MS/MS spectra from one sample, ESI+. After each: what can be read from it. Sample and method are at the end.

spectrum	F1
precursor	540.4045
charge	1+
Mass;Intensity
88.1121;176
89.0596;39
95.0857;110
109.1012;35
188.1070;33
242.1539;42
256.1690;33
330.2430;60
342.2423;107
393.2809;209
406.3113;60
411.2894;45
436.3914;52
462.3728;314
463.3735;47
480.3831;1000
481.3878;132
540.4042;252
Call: Ion C34H54NO4+, likely [M+H]+ of C34H53NO4; structure open. (p = 0.73). Observed at 6.2 min.
Annotated peaks: m/z 88.1121 C5H14N+ | m/z 95.0857 C7H11+ | m/z 242.1539 C16H20NO+ | m/z 330.2430 C21H32NO2+ | m/z 342.2423 C22H32NO2+ | m/z 406.3113 C28H40NO+ | m/z 411.2894 C27H39O3+ | m/z 462.3728 C32H48NO+ (C2H6O3 lost) | m/z 480.3831 C32H50NO2+ (C2H4O2 lost) | m/z 540.4042 precursor

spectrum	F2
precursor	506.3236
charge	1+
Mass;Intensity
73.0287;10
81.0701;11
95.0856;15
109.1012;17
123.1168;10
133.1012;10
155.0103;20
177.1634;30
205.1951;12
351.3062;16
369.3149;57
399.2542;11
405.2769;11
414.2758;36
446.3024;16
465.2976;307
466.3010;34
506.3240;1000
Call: Candidate ion formulas, none certain: C25H49NO7P+ 0.65. The first would be C25H48NO7P as [M+H]+. Assuming C25H49NO7P+: peaks explained: 465.2976 C23H46O7P+, 446.3024 C23H45NO5P+, 414.2758 C22H41NO4P+, 177.1634 C13H21+, 155.0103 C3H8O5P+, 109.1012 C8H13+, 95.0856 C7H11+. Observed at 5.7 min.

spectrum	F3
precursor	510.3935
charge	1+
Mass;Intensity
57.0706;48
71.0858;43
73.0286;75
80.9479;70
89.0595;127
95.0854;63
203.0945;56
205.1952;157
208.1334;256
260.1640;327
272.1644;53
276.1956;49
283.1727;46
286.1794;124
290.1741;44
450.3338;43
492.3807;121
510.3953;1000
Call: Best ion formula, uncertain: C33H52NO3+. (p = 0.60). Observed at 6.1 min.
Annotated peaks: m/z 57.0706 C4H9+ | m/z 71.0858 C5H11+ | m/z 73.0286 C3H5O2+ | m/z 95.0854 C7H11+ | m/z 203.0945 C12H13NO2+• | m/z 205.1952 C15H25+ | m/z 208.1334 C12H18NO2+ | m/z 260.1640 C16H22NO2+ | m/z 272.1644 C17H22NO2+ | m/z 276.1956 C17H26NO2+ | m/z 286.1794 C18H24NO2+ | m/z 290.1741 C17H24NO3+ | m/z 510.3953 precursor

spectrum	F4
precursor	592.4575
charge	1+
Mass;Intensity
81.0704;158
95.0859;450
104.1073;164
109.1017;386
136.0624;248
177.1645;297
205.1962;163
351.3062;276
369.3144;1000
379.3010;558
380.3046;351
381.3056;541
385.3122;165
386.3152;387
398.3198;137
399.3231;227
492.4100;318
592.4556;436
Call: By mass alone: 109.1017 C8H13+, 104.1073 C5H14NO+, 95.0859 C7H11+, 81.0704 C6H9+. Commonly read as 104.1073 (choline), though other structures fit. Observed at 5.7 min.

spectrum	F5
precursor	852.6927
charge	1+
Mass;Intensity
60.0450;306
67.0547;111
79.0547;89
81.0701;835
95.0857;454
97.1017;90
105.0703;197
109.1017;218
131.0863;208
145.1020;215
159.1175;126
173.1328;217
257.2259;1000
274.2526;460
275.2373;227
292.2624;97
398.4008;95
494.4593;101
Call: By mass alone: 173.1328 C13H17+, 109.1017 C8H13+, 105.0703 C8H9+, 97.1017 C7H13+, 95.0857 C7H11+, 81.0701 C6H9+, 79.0547 C6H7+, 67.0547 C5H7+, 60.0450 C2H6NO+. Observed at 6.8 min.

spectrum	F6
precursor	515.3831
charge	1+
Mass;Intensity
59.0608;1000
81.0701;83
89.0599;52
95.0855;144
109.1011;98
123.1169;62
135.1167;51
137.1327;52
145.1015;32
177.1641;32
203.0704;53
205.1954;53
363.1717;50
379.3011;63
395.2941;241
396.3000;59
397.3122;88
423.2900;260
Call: Candidate ion formulas, none certain: C31H51N2O4+ 0.59. Assuming C31H51N2O4+: assigned ions: 423.2900 C28H39O3+, 395.2941 C27H39O2+, 379.3011 C27H39O+, 205.1954 C15H25+, 203.0704 C12H11O3+, 137.1327 C10H17+, 135.1167 C10H15+, 123.1169 C9H15+, 109.1011 C8H13+, 95.0855 C7H11+, 81.0701 C6H9+, 59.0608 C2H7N2+. Observed at 5.7 min.

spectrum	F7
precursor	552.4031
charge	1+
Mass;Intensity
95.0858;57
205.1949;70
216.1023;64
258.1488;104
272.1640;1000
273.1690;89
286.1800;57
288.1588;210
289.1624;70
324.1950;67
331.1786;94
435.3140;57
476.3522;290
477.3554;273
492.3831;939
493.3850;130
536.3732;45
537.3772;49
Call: Losses from the precursor: C2H4O2 to 492.3831. By mass alone: 95.0858 C7H11+. Observed at 6.2 min.

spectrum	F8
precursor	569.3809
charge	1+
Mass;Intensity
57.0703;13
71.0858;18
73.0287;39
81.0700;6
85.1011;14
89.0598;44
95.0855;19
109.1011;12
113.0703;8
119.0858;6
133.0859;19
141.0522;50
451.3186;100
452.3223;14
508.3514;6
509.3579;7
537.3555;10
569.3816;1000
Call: Best ion formula, uncertain: C33H54NaO6+. This spectrum alone may not be enough to confirm it. (p = 0.60). Observed at 5.7 min.
Possible structures for C33H54O6 [M+Na]+ (probability): Tris(2-ethylhexyl)trimellitate, CCCCC(CC)COC(=O)c1ccc(C(=O)OCC(CC)CCCC)c(C(=O)OCC(CC)CCCC)c1 0.12 | trioctyl benzene-1,2,4-tricarboxylate, CCCCCCCCOC(=O)c1ccc(C(=O)OCCCCCCCC)c(C(=O)OCCCCCCCC)c1 0.10 | tris(6-methylheptyl) benzene-1,3,5-tricarboxylate, CC(C)CCCCCOC(=O)c1cc(C(=O)OCCCCCC(C)C)cc(C(=O)OCCCCCC(C)C)c1 0.03 | tris(2-ethylhexyl) benzene-1,3,5-tricarboxylate, CCCCC(CC)COC(=O)c1cc(C(=O)OCC(CC)CCCC)cc(C(=O)OCC(CC)CCCC)c1 0.03 | something else 0.72
Annotated peaks: m/z 57.0703 C4H9+ | m/z 71.0858 C5H11+ | m/z 73.0287 C3H5O2+ | m/z 81.0700 C6H9+ | m/z 85.1011 C6H13+ | m/z 95.0855 C7H11+ | m/z 109.1011 C8H13+ | m/z 119.0858 C9H11+ | m/z 141.0522 C5H10NaO3+ | m/z 509.3579 C31H50NaO4+ (C2H4O2 lost) | m/z 537.3555 C32H50NaO5+ (CH4O lost) | m/z 569.3816 precursor

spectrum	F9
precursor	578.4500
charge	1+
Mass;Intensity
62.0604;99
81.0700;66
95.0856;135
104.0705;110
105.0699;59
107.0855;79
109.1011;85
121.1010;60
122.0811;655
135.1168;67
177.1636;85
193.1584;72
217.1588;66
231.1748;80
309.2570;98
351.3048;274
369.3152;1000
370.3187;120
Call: By mass alone: 135.1168 C10H15+, 122.0811 C4H12NO3+, 121.1010 C9H13+, 109.1011 C8H13+, 107.0855 C8H11+, 105.0699 C8H9+, 104.0705 C4H10NO2+, 95.0856 C7H11+, 81.0700 C6H9+, 62.0604 C2H8NO+. Observed at 5.8 min.

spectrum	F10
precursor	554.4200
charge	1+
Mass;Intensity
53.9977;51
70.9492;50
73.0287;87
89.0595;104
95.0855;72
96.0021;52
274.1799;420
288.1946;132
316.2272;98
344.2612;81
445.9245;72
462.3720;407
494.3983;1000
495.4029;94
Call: Best ion formula, uncertain: C35H56NO4+. (p = 0.90). Observed at 6.4 min.
Possible structures for C35H55NO4 [M+H]+ (probability): C=CCONC(=O)C12CCC(C(=C)C)C1C1CCC3C4(C)CCC(OC(C)=O)C(C)(C)C4CCC3(C)C1(C)CC2 0.14 | CC(=O)OCC1CCC2C3CCC4=COC(C(C)C)CC4=C3C(CCCCCCCCCC=CC(N)=O)CC12C 0.03 | something else 0.83
Annotated peaks: m/z 53.9977 C2NO+ | m/z 73.0287 C3H5O2+ | m/z 95.0855 C7H11+ | m/z 274.1799 C17H24NO2+ | m/z 288.1946 C18H26NO2+ | m/z 316.2272 C20H30NO2+ | m/z 462.3720 C32H48NO+ (C3H8O3 lost) | m/z 494.3983 C33H52NO2+ (C2H4O2 lost)

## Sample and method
Source given for the study: environmental samples
Acquired on: Q Exactive
Study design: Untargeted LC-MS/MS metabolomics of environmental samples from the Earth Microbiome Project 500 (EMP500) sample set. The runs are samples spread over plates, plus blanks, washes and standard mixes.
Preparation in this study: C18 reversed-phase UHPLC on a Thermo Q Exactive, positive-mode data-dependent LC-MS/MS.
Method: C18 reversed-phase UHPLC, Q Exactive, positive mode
Dataset: EMP 500 Metabolomics
Keywords: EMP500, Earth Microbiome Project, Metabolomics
